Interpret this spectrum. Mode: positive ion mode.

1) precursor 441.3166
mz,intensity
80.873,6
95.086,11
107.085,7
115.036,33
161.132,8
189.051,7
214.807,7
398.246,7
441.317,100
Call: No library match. No confident formula. Low-mass fragments fit 161.132 C12H17+, 107.085 C8H11+, 95.086 C7H11+. Retention time: 399 s.

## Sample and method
Species: Mus musculus
Acquired on: Q Exactive
Method: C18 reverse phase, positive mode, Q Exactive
Setting: chronic disruption of rhythms
Time: day 48
Treatment: vehicle (borate-buffered saline)
Latitude and longitude as deposited: 40.10 N, 107.25 W
Strain: C57BL/6N
Social defeat: SD
Material: feces
Project: ONR Primary - Stool
Keywords: GNPS, stool, sleep, metabolomics
